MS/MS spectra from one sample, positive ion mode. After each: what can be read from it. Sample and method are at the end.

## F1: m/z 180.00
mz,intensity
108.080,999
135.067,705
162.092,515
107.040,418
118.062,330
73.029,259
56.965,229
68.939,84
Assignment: Likely inorganic or metal-containing ion. This scan alone may not settle the call. RT 202 s.

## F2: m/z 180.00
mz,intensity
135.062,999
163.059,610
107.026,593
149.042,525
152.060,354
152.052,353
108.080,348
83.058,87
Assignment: Likely inorganic or metal-containing ion. This scan alone may not settle the call. RT 204 s.

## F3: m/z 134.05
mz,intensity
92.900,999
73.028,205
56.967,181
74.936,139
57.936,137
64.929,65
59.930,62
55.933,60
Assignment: Likely inorganic or metal-containing ion. This scan alone may not settle the call. RT 205 s.

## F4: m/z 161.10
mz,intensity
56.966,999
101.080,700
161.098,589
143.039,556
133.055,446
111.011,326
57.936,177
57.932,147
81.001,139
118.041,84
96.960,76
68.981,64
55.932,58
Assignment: Likely inorganic or metal-containing ion. This scan alone may not settle the call. The spectrum may be mixed. RT 203 s.

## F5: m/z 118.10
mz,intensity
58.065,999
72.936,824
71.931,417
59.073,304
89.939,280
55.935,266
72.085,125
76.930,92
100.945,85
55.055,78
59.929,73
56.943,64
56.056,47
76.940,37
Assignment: No confident match or formula. RT 203 s.

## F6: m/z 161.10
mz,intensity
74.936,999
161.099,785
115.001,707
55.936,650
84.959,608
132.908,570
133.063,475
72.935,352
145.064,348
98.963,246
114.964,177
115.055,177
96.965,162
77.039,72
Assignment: Likely inorganic or metal-containing ion. This scan alone may not settle the call. RT 201 s.

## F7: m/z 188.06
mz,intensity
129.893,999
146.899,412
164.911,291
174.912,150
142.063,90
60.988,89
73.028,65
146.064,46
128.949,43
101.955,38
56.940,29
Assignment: Likely inorganic or metal-containing ion. This scan alone may not settle the call. RT 202 s.

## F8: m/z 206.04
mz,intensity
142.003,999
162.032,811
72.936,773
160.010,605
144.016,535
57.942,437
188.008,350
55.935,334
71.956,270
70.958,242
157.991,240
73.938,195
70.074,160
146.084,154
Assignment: Likely siloxane background ion. This scan alone may not settle the call. RT 203 s.

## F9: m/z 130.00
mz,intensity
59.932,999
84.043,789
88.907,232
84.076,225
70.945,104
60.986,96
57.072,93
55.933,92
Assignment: Likely inorganic or metal-containing ion. RT 204 s.

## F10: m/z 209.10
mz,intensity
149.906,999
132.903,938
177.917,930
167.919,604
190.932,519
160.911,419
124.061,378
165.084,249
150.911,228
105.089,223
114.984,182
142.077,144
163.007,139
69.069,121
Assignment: Likely inorganic or metal-containing ion. The spectrum may be mixed. RT 202 s.

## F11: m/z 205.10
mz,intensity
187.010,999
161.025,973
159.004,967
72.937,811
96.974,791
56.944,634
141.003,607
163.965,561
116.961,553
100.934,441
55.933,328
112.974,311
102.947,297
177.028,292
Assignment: Likely inorganic or metal-containing ion. This scan alone may not settle the call. The spectrum may be mixed. RT 201 s.

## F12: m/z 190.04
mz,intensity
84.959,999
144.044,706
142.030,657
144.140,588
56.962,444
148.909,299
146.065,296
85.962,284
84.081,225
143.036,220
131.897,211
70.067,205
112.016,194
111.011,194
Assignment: Likely inorganic or metal-containing ion. This scan alone may not settle the call. RT 205 s.

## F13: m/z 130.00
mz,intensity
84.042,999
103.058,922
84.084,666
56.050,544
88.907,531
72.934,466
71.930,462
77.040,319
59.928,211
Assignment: Likely inorganic or metal-containing ion. This scan alone may not settle the call. RT 201 s.

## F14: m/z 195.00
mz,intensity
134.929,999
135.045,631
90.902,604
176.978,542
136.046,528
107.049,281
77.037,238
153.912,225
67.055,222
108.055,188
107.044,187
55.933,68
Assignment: Likely inorganic or metal-containing ion. This scan alone may not settle the call. RT 202 s.

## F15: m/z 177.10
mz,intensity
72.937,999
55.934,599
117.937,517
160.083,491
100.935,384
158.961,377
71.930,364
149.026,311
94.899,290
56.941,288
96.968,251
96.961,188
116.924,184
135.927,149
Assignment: Likely inorganic or metal-containing ion. RT 201 s.

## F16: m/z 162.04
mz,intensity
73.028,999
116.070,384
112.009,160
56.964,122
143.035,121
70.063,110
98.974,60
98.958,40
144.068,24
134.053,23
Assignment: Unassigned. RT 205 s.

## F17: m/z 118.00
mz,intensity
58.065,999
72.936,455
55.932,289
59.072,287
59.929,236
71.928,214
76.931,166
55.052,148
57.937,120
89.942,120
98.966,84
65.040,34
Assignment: Likely inorganic or metal-containing ion. RT 204 s.

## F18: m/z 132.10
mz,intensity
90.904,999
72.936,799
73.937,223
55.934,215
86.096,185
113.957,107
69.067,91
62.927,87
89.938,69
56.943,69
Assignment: Not annotated. The spectrum may be mixed. RT 203 s.

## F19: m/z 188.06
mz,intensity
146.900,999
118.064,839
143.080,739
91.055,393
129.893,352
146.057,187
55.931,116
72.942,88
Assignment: Likely inorganic or metal-containing ion. This scan alone may not settle the call. RT 205 s.

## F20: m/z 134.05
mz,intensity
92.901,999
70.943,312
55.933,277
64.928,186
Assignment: Likely inorganic or metal-containing ion. RT 203 s.

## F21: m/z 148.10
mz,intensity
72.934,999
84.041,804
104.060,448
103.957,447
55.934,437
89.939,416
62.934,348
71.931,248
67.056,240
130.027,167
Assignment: Likely inorganic or metal-containing ion. This scan alone may not settle the call. RT 203 s.

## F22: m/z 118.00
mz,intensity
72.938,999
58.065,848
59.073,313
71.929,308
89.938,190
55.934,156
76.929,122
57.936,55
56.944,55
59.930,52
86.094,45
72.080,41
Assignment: Likely inorganic or metal-containing ion. RT 201 s.

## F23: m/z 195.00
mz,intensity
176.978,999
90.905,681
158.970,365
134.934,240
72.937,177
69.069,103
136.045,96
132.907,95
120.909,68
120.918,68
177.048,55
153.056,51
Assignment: Likely inorganic or metal-containing ion. RT 204 s.

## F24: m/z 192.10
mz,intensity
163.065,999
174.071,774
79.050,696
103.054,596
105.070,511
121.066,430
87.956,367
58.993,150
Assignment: Likely inorganic or metal-containing ion. This scan alone may not settle the call. RT 203 s.

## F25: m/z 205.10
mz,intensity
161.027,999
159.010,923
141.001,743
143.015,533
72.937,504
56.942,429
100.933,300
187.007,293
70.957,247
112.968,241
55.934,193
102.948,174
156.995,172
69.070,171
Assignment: Likely inorganic or metal-containing ion. This scan alone may not settle the call. RT 204 s.

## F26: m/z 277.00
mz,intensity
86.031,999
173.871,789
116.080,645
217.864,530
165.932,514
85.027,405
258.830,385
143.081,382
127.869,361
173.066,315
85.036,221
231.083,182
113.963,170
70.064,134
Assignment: Likely inorganic or metal-containing ion. This scan alone may not settle the call. RT 201 s.

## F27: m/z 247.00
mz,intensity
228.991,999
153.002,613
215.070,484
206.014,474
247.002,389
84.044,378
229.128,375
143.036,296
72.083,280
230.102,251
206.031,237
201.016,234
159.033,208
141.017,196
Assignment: Likely inorganic or metal-containing ion. This scan alone may not settle the call. RT 202 s.

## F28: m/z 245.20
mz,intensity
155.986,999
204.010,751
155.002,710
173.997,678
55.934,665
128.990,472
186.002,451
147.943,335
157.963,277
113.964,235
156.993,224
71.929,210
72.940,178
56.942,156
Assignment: Likely inorganic or metal-containing ion. This scan alone may not settle the call. RT 202 s.

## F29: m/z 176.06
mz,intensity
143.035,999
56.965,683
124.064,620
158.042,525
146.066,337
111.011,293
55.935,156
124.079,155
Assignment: Reads as calcium adduct ion (CaC8H12N2+). RT 202 s.

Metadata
Species: Mus musculus
MS platform: ABI Sciex 5600 TripleTOF
Sample: material: serum; genotype: wild type; treatment: PCB126; chromatography: Reversed phase; ACQUITY UPLC BEH C18 (100 x 2.1mm,1.7um)
Data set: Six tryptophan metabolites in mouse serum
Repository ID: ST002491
